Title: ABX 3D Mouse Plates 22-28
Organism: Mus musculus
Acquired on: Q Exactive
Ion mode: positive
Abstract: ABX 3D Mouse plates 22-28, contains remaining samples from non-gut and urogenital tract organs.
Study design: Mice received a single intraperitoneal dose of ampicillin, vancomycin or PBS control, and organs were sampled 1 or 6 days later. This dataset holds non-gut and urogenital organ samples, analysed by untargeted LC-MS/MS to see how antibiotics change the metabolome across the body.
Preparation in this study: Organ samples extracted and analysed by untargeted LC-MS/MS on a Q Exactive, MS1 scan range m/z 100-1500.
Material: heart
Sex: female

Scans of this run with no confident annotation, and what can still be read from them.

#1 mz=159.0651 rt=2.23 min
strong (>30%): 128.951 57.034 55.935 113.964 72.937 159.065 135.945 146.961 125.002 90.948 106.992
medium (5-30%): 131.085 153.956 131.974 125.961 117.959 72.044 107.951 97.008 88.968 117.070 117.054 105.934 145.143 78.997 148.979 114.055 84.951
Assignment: Best ion formula, uncertain: C7H11O4+. Much of the strong signal is not assigned to this ion.

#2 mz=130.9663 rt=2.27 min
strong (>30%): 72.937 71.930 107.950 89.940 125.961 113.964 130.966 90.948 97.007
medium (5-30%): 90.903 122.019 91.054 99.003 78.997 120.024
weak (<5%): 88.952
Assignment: Likely iron adduct ion: FeC2H5NO2+.

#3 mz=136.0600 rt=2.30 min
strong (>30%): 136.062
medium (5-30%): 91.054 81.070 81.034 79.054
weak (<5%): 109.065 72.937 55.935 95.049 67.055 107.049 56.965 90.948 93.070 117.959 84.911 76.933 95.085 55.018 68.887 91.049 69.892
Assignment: Fragments with one fitting formula: 67.055 C5H7+.

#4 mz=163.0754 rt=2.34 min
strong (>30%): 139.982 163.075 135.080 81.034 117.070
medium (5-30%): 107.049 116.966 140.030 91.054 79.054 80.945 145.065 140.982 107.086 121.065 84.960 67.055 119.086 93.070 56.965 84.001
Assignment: Composition C10H11O2+; not identified further.
Assigned peaks: 67.055: C5H7+; 79.054: C6H7+; 81.034: C5H5O+; 91.054: C7H7+; 93.070: C7H9+; 107.049: C7H7O+; 107.086: C8H11+; 117.070: C9H9+; 119.086: C9H11+; 121.065: C8H9O+; 135.080: C9H11O+; 145.065: C10H9O+; 163.075: precursor

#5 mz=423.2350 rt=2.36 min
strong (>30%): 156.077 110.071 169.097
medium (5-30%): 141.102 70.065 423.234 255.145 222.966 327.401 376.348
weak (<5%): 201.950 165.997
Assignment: Ion C19H31N6O5+, likely [M+H]+ of C19H30N6O5; structure open.
Assigned peaks: 70.065: C4H8N+; 110.071: C5H8N3+; 141.102: C7H13N2O+; 156.077: C6H10N3O2+; 169.097: C8H13N2O2+; 255.145: C11H19N4O3+; 423.234: precursor
Chance of each structure for C19H30N6O5 [M+H]+: CC(NC(=O)C1CCCN1)C(=O)NC(C(=O)NC(Cc1cnc[nH]1)C(=O)O)C(C)C (in silico), p=13%; CC(N)C(=O)N1CCCC1C(=O)NC(C(=O)NC(Cc1cnc[nH]1)C(=O)O)C(C)C (in silico), p=8%; not listed, p=79%

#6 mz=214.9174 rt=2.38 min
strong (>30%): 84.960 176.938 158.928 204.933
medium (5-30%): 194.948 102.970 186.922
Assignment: Likely inorganic or metal-containing ion.

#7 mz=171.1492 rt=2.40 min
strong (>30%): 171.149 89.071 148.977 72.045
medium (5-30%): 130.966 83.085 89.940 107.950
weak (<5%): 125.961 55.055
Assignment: Tentatively 3-Cyclohexyl-1,1-dimethylurea, CN(C)C(=O)NC1CCCCC1 (C9H18N2O, [M+H]+).
Assigned peaks: 55.055: C4H7+; 72.045: C3H6NO+; 83.085: C6H11+; 89.071: C3H9N2O+; 171.149: precursor
Chance of each structure for C9H18N2O [M+H]+: 3-Cyclohexyl-1,1-dimethylurea, CN(C)C(=O)NC1CCCCC1, p=60%; not listed, p=40%

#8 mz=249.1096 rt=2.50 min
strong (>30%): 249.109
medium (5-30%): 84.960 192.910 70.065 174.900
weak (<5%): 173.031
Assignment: Likely inorganic or metal-containing ion. A better scan would help confirm this.

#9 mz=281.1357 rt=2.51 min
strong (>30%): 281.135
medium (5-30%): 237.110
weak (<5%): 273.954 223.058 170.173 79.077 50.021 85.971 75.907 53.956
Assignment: Best ion formula, uncertain: C13H22NaO5+. A better scan would help confirm this.
Assigned peaks: 223.058: C9H12NaO5+; 237.110: C11H18NaO4+; 281.135: precursor

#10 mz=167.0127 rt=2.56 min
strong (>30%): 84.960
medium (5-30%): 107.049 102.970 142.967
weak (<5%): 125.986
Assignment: Likely inorganic or metal-containing ion.

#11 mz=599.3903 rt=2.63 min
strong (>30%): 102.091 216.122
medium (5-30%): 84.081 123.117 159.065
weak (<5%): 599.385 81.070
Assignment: Tentative formulas, best first: C31H55N2O9+ (93% of fragment height). Fragments with one fitting formula: 123.117 C9H15+, 102.091 C5H12NO+, 84.081 C5H10N+.

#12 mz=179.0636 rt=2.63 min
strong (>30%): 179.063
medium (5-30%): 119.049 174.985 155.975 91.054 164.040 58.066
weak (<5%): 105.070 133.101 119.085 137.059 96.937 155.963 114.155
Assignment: Fragments with one fitting formula: 119.085 C9H11+, 105.070 C8H9+, 91.054 C7H7+.

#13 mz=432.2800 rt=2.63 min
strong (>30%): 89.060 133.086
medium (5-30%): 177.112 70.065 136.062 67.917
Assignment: [M+NH4]+ of C18H38O10, probably Nonaethylene glycol, OCCOCCOCCOCCOCCOCCOCCOCCOCCO.
Assigned peaks: 89.060: C4H9O2+ from *CCOCCO; 133.086: C6H13O3+ from *CCOCCOCCO; 177.112: C8H17O4+ from *CCOCCOCCOCCO
Chance of each structure for C18H38O10 [M+NH4]+: Nonaethylene glycol, OCCOCCOCCOCCOCCOCCOCCOCCOCCO, p=85%; not listed, p=15%

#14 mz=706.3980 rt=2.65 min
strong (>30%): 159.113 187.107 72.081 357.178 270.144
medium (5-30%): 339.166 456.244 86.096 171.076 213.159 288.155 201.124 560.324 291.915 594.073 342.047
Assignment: Best ion formula, uncertain: C30H56N7O12+. A better scan would help confirm this.
Assigned peaks: 72.081: C4H10N+; 86.096: C5H12N+; 159.113: C7H15N2O2+; 171.076: C7H11N2O3+; 187.107: C8H15N2O3+; 213.159: C11H21N2O2+; 270.144: C12H20N3O4+; 342.047: C14H8N5O6+; 560.324: C20H46N7O11+
Chance of each structure for C30H55N7O12 [M+H]+: CC(C)CC(NC(=O)C(NC(=O)C(CO)NC(=O)C(NC(=O)C(NC(=O)C(N)CO)C(C)C)C(C)O)C(C)C)C(=O)NC(C(=O)O)C(C)O (in silico), p=11%; not listed, p=89%

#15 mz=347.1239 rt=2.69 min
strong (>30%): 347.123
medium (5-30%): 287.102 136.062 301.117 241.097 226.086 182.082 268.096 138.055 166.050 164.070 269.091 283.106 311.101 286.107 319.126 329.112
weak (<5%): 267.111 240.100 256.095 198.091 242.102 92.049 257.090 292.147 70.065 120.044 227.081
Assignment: Best ion formula, uncertain: C17H19N2O6+.
Assigned peaks: 70.065: C4H8N+; 92.049: C6H6N+; 120.044: C7H6NO+; 138.055: C7H8NO2+; 164.070: C9H10NO2+; 166.050: C8H8NO3+; 182.082: C9H12NO3+; 198.091: C13H12NO+; 226.086: C14H12NO2+; 227.081: C13H11N2O2+; 241.097: C14H13N2O2+; 256.095: C15H14NO3+; 268.096: C16H14NO3+; 269.091: C15H13N2O3+; 283.106: C16H15N2O3+; 286.107: C16H16NO4+; 287.102: C15H15N2O4+; 301.117: C16H17N2O4+; 311.101: C17H15N2O4+; 329.112: C17H17N2O5+; 347.123: precursor
Chance of each structure for C17H18N2O6 [M+H]+: O=Cc1cc(CCC(=O)O)c(Cc2[nH]c(C=O)cc2CCC(=O)O)[nH]1, p=14%; not listed, p=86%

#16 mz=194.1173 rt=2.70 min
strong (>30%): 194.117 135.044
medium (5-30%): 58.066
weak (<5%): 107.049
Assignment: Tentatively (4-carboxyphenyl)methyl-trimethylazanium, C[N+](C)(C)Cc1ccc(C(=O)O)cc1 (C11H16NO2, [M]+).
Assigned peaks: 58.066: C3H8N+; 107.049: C7H7O+; 135.044: C8H7O2+; 194.117: precursor
Chance of each structure for C11H16NO2 [M]+: (4-carboxyphenyl)methyl-trimethylazanium, C[N+](C)(C)Cc1ccc(C(=O)O)cc1, p=58%; (3-carboxyphenyl)methyl-trimethylazanium, C[N+](C)(C)Cc1cccc(C(=O)O)c1, p=6%; not listed, p=36%

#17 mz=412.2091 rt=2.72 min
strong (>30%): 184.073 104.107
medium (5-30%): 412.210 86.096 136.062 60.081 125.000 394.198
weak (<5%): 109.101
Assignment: A weak lead: LPC 9:1;O, C17H34NO8P, [M+H]+.
Assigned peaks: 60.081: C3H10N+; 86.096: C5H12N+; 104.107: C5H14NO+; 109.101: C8H13+; 125.000: C2H6O4P+; 184.073: C5H15NO4P+; 394.198: C17H33NO7P+; 412.210: precursor

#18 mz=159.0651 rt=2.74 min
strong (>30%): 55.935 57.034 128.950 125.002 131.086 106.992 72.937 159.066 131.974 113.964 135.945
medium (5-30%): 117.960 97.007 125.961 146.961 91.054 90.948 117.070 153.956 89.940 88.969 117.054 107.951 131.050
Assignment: Best ion formula, uncertain: C7H11O4+. A better scan would help confirm this. Much of the strong signal is not assigned to this ion.

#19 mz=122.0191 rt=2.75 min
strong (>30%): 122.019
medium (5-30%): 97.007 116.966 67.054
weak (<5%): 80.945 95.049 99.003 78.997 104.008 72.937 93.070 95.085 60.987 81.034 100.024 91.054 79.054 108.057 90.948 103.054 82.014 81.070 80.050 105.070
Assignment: Neutral losses: H2O to 104.008.
